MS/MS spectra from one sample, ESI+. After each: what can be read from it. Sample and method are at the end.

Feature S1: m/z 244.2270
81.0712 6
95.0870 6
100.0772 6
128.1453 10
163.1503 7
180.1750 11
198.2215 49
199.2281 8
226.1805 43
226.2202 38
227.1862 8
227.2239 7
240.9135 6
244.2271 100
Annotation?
Composition C14H30NO2+; not identified further. This scan alone may not settle the call. RT 228 s.

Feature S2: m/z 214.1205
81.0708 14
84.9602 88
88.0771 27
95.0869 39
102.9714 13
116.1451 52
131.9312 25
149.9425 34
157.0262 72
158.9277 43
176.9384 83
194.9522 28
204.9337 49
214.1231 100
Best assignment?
By mass alone: 81.0708 C6H9+. RT 231 s.

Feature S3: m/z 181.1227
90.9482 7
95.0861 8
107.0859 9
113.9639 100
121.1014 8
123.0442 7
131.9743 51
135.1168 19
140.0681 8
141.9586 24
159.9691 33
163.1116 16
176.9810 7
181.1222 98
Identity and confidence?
Composition C11H17O2+; not identified further. This scan alone may not settle the call. Much of the strong signal is not assigned to this ion. RT 231 s.

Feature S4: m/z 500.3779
93.0711 5 C7H9+
107.0866 4
115.0767 4
117.0912 100 C6H13O2+
118.0961 4
119.0868 4
137.0609 4
140.0699 18
145.1021 4
175.1190 6
175.1327 40 C9H19O3+
233.1766 7 C12H25O4+
236.9527 3
483.3597 4
Identity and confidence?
[M+NH4]+ of C24H50O9, probably PPG (8), CC(O)COC(C)COC(C)COC(C)COC(C)COC(C)COC(C)COC(C)CO. RT 232 s.
Ranked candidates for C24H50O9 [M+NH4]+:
  PPG (8), CC(O)COC(C)COC(C)COC(C)COC(C)COC(C)COC(C)COC(C)CO, p=0.73
  OCCCOCCCOCCCOCCCOCCCOCCCOCCCOCCCO, p=0.05
  CC(O)COC(C)COC(C)COC(C)COCC(C)OCC(C)OCC(C)OCC(C)O, p=0.04
  something else, p=0.18

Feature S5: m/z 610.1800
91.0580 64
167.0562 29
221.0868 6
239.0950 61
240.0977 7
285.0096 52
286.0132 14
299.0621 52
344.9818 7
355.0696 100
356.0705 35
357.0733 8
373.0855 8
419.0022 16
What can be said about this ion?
Likely siloxane background ion. RT 234 s.

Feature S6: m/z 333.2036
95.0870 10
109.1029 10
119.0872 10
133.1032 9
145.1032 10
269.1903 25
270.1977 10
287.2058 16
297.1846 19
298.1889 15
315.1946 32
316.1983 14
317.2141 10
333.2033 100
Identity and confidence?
Neutral losses: H2O to 315.1946, 2 H2O to 297.1846. RT 235 s.

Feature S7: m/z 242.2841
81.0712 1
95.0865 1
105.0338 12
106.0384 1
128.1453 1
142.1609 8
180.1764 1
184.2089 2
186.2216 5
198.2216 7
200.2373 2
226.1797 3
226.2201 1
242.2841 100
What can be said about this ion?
Composition C16H36N+; not identified further. RT 236 s.

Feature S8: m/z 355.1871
89.0607 6
90.9781 21
95.0866 6 C7H11+
107.0867 6 C8H11+
136.0636 16
137.0610 12 C8H9O2+
220.9366 6
258.1608 15
308.9047 13
322.1889 7
322.6920 7
337.1772 97 C20H26NaO3+
338.1805 22
355.1879 100 C20H28NaO4+ precursor
What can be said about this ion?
Ion C20H28NaO4+, likely [M+Na]+ of C20H28O4; structure open. RT 236 s.

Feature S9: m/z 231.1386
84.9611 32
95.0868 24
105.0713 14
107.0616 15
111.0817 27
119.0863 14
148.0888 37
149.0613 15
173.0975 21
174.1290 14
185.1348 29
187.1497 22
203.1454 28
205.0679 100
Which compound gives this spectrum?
Neutral losses: CO2 to 187.1497. By mass alone: 174.1290 C12H16N+, 119.0863 C9H11+, 111.0817 C7H11O+. RT 239 s.

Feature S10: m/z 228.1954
81.0704 41 C6H9+
83.0861 40 C6H11+
93.0703 15 C7H9+
95.0860 100 C7H11+
97.1016 29 C7H13+
109.1015 71 C8H13+
111.0806 15 C7H11O+
116.1436 16 C7H18N+
119.0857 18 C9H11+
133.1013 19 C10H13+
175.1480 68 C13H19+
193.1586 27 C13H21O+
212.0653 92
228.1978 18 C13H26NO2+ precursor
Which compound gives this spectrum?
Tentatively 13-aminotridec-8-enoic acid, NCCCCC=CCCCCCCC(=O)O or a related isomer (C13H25NO2, [M+H]+). Class: Fatty Acyls. RT 240 s.
Ranked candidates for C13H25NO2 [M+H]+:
  13-aminotridec-8-enoic acid, NCCCCC=CCCCCCCC(=O)O, p=0.65
  something else, p=0.35

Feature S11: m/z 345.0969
80.9492 2
121.0286 18 C7H5O2+
122.0334 2
135.0459 3
163.0392 4
191.0345 4 C10H7O4+
251.0586 5
285.0314 3
285.0755 100 C16H13O5+
286.0800 24
287.0862 3
345.0978 9 C18H17O7+ precursor
Identity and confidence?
Ion C18H17O7+, likely [M+H]+ of C18H16O7; structure open. RT 241 s.

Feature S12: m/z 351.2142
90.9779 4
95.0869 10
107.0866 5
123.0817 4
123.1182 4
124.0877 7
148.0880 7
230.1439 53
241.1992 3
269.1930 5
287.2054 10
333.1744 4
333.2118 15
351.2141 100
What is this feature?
By mass alone: 123.0817 C8H11O+, 107.0866 C8H11+. RT 242 s.

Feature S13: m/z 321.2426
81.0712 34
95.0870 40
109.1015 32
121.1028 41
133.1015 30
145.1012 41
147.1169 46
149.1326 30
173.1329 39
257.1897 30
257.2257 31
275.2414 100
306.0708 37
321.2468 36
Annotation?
Ion C20H33O3+, likely [M+H]+ of C20H32O3; structure open. RT 243 s.

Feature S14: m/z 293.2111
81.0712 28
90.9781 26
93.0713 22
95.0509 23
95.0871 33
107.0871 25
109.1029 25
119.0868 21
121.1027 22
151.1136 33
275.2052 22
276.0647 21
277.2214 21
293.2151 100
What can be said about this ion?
By mass alone: 119.0868 C9H11+. RT 243 s.

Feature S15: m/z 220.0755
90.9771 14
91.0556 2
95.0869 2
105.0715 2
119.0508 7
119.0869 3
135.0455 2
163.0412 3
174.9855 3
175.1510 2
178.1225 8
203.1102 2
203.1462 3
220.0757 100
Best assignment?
Unassigned. RT 244 s.

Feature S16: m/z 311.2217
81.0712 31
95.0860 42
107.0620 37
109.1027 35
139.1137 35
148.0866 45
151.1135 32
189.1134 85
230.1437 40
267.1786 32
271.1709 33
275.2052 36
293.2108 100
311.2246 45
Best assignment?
Composition C18H31O4+; not identified further. This scan alone may not settle the call. RT 244 s.

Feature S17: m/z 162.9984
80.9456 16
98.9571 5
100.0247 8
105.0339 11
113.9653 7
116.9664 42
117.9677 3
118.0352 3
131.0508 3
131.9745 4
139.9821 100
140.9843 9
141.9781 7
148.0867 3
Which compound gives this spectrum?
Likely inorganic or metal-containing ion. RT 244 s.

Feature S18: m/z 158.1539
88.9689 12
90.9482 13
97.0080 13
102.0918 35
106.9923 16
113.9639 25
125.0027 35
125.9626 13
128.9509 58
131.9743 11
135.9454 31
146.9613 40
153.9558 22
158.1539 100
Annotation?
Tentative composition C9H20NO+. Much of the strong signal is not assigned to this ion. RT 245 s.

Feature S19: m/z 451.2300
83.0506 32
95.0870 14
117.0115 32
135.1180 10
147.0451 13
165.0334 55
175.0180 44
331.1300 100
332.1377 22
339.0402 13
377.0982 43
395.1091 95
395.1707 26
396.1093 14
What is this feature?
By mass alone: 135.1180 C10H15+. RT 245 s.

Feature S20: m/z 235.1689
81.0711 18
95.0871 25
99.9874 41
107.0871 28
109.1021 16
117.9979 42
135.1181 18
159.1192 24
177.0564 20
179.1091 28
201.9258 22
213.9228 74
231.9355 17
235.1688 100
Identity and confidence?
Composition C15H23O2+; not identified further. This scan alone may not settle the call. Much of the strong signal is not assigned to this ion. RT 246 s.

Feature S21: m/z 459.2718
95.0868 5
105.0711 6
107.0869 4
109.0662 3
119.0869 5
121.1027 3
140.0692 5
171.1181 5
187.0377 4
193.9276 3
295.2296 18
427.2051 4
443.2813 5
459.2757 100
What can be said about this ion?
Tentative composition C25H40NaO6+. This scan alone may not settle the call. RT 248 s.

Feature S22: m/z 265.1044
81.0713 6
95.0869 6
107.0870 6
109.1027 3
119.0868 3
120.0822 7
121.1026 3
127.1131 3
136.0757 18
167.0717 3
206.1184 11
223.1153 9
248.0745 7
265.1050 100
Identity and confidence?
By mass alone: 119.0868 C9H11+. RT 250 s.

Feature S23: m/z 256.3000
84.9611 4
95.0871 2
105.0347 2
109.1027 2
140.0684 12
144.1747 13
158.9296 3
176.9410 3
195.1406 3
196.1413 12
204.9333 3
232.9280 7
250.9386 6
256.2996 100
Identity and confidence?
Composition C17H38N+; not identified further. This scan alone may not settle the call. RT 250 s.

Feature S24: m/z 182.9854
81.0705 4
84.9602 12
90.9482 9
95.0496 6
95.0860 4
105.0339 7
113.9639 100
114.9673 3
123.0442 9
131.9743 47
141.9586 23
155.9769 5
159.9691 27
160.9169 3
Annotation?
Likely inorganic or metal-containing ion. RT 250 s.

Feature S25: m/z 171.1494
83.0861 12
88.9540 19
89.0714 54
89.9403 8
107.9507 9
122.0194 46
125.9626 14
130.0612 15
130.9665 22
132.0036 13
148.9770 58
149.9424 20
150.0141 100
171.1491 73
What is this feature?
Tentative composition C9H19N2O+. This spectrum alone may not be enough to confirm it. Much of the strong signal is not assigned to this ion. RT 251 s.

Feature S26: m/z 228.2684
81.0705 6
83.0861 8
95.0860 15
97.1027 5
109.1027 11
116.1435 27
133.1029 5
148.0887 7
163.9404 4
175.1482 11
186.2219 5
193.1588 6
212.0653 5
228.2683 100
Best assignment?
Composition C15H34N+; not identified further. RT 251 s.

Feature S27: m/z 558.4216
115.0765 14 C6H11O2+
117.0913 100 C6H13O2+
118.0958 8
119.0867 4 C9H11+
140.0696 7
147.0455 5
175.1328 40 C9H19O3+
177.0574 18
178.0593 6
192.0320 4
233.1782 10 C15H23NO+•
242.9112 4
311.0670 4
349.9004 4
Identity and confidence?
[M+NH4]+ of C27H56O10; best candidate, uncertain: PPG (9), CC(O)COC(C)COC(C)COC(C)COC(C)COC(C)COC(C)COC(C)COC(C)CO. Class: Organooxygen compounds. RT 251 s.
Ranked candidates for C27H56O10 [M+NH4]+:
  PPG (9), CC(O)COC(C)COC(C)COC(C)COC(C)COC(C)COC(C)COC(C)COC(C)CO, p=0.64
  something else, p=0.36

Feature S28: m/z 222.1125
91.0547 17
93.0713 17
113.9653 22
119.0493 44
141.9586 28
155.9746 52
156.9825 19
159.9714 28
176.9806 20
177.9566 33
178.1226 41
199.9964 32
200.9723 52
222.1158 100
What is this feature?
Neutral losses: CO2 to 178.1226. By mass alone: 91.0547 C7H7+. Commonly read as 91.0547 (benzyl or tropylium), though other structures fit. RT 252 s.

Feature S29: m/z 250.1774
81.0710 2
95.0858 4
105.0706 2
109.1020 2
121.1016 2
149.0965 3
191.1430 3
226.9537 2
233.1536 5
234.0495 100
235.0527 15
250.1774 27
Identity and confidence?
Tentative composition C13H25NNaO2+. Another ion of the same compound would help confirm this. Much of the strong signal is not assigned to this ion. RT 252 s.

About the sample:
Species named by the depositors: Homo sapiens
Mass spectrometer: Q Exactive
Preparation in this study: Soil swab extracts analysed by LC-MS/MS on a Q Exactive; injection blanks and an extraction blank included.
Health: post rupture
Treatment: corpse decomposition
Material: soil beneath corpse left hip
Time: 6 days since placement
Setting: pine forest
Dataset: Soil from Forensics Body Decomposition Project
